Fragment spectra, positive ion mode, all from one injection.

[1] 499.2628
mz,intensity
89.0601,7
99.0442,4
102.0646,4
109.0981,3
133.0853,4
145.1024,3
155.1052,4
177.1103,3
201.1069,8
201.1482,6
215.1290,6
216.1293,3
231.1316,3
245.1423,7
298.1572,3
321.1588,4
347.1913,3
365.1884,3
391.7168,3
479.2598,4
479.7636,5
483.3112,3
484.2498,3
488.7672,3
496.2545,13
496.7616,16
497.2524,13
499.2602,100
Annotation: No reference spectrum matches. Formula: undetermined. By mass alone: 133.0853 C6H13O3+, 99.0442 C5H7O2+. tR 3.7 min.

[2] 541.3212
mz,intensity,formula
89.0601,6,C4H9O2+
125.0988,5,
133.0844,11,C6H13O3+
136.0486,5,
169.1395,3,
171.1023,4,
188.0982,5,
197.1165,4,
215.1269,100,C11H19O4+
216.1305,10,
217.1341,3,
259.1553,10,
303.1798,12,C15H27O6+
319.1069,5,
347.2072,5,
391.2298,6,C19H35O8+ (C6H14O4 lost)
401.6956,3,
411.1768,3,
435.2582,4,
476.4628,3,
479.2898,5,
523.3048,19,
524.3166,9,
538.2704,6,
538.3203,4,
538.3547,3,
539.2745,7,
541.3196,12,precursor
Annotation: Tentative composition C25H49O12+. A better scan would help confirm this. tR 3.7 min.
Possible structures for C25H48O12 [M+H]+ (probability): O=C(O)CCCCCCCC(=O)OCCOCCOCCOCCOCCOCCOCCOCCO (in silico) 0.11 | not listed 0.89

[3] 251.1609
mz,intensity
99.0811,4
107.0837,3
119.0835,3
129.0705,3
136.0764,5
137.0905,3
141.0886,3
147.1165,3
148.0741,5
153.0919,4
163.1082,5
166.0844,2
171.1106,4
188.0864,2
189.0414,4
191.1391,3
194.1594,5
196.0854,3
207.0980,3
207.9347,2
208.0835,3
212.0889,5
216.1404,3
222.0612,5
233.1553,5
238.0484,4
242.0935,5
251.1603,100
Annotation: Tentative composition C13H24NaO3+. A better scan would help confirm this. tR 3.7 min.

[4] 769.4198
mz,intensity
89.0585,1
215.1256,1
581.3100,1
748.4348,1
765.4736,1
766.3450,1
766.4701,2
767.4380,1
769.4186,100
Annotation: Tentative composition C34H66NaO17+. Another ion of the same compound would help confirm this. tR 3.7 min.

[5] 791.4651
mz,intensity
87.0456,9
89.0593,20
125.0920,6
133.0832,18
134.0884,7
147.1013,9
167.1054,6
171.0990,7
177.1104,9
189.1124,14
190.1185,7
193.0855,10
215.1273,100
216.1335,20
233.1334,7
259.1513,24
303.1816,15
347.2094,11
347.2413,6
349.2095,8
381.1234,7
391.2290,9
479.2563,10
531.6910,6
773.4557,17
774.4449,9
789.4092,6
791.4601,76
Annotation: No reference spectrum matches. Formula: undetermined. By mass alone: 147.1013 C7H15O3+, 89.0593 C4H9O2+. tR 3.8 min.

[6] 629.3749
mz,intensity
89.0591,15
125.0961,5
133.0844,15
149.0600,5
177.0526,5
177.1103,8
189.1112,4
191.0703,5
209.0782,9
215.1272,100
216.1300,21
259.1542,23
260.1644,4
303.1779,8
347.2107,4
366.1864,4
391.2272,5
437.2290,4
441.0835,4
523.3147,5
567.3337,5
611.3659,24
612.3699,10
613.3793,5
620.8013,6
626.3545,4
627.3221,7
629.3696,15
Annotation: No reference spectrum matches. Formula: undetermined. By mass alone: 125.0961 C8H13O+, 89.0591 C4H9O2+. tR 3.8 min.

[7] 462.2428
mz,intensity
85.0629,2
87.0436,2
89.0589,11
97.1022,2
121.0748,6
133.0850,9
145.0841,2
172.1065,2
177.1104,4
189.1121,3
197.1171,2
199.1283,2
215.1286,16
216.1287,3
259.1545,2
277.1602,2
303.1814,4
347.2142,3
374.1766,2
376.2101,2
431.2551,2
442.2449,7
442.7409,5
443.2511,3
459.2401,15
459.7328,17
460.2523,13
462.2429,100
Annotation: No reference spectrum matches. Formula: undetermined. By mass alone: 172.1065 C7H14N3O2+, 121.0748 C7H9N2+, 89.0589 C4H9O2+, 87.0436 C4H7O2+. tR 3.8 min.

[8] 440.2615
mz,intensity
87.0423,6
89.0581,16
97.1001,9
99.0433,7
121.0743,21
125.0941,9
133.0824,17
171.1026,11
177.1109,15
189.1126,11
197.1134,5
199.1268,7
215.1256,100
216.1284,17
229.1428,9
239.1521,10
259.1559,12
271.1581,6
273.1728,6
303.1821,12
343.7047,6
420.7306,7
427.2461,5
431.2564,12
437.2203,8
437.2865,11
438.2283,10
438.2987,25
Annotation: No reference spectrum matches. Formula: undetermined. By mass alone: 99.0433 C5H7O2+, 97.1001 C7H13+. tR 3.8 min.

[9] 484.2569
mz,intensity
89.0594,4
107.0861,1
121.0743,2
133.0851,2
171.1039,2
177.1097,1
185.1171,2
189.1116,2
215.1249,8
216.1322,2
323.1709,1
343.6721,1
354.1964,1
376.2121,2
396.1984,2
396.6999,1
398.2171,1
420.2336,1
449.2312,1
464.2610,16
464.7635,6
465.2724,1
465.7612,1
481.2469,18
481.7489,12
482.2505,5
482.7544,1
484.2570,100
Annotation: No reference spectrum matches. Formula: undetermined. By mass alone: 133.0851 C6H13O3+, 89.0594 C4H9O2+. tR 3.8 min.

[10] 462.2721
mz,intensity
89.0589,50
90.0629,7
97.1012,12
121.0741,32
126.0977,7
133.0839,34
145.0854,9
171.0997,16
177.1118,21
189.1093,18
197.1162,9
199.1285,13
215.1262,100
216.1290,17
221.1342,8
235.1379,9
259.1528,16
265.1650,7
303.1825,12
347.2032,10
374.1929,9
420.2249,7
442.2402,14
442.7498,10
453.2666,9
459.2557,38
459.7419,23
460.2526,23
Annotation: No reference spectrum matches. Formula: undetermined. By mass alone: 145.0854 C7H13O3+, 97.1012 C7H13+, 89.0589 C4H9O2+. tR 3.8 min.

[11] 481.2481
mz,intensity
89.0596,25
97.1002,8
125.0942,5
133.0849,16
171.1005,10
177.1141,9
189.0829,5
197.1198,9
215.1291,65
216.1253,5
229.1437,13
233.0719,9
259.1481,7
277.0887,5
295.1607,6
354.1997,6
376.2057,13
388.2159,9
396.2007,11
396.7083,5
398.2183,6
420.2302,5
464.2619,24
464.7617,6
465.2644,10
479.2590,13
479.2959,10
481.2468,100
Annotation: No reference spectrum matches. Formula: undetermined. By mass alone: 97.1002 C7H13+, 89.0596 C4H9O2+. tR 3.9 min.

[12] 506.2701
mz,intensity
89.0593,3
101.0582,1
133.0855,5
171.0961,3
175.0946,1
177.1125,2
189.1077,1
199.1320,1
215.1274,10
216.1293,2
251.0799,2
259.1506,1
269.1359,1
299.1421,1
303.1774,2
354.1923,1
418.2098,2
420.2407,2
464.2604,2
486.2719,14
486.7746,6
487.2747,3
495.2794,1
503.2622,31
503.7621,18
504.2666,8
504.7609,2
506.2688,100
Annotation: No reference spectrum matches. Formula: undetermined. By mass alone: 133.0855 C6H13O3+, 89.0593 C4H9O2+. tR 3.9 min.

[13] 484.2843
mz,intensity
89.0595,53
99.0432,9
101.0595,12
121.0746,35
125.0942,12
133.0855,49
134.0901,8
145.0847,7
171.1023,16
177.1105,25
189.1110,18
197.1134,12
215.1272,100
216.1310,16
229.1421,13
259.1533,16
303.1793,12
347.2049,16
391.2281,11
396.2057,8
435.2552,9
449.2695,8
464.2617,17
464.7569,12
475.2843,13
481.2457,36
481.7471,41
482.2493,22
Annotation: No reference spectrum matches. Formula: undetermined. By mass alone: 133.0855 C6H13O3+, 121.0746 C7H9N2+, 101.0595 C5H9O2+, 89.0595 C4H9O2+. tR 3.9 min.

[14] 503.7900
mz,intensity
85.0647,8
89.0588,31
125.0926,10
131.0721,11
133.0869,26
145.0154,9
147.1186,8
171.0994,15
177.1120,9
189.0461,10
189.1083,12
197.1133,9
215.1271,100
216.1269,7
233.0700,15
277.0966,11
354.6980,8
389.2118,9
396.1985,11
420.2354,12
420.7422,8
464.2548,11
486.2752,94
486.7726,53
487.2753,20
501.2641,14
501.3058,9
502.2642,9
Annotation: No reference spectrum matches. Formula: undetermined. By mass alone: 89.0588 C4H9O2+, 85.0647 C5H9O+. tR 3.9 min.

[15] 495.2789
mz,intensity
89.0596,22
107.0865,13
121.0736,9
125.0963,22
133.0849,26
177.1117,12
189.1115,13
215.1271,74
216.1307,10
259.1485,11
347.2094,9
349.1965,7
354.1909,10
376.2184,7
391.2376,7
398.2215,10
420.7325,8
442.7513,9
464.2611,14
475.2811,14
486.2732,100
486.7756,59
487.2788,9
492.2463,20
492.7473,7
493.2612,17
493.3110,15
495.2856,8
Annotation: Tentative composition C23H43O11+. A better scan would help confirm this. tR 3.9 min.
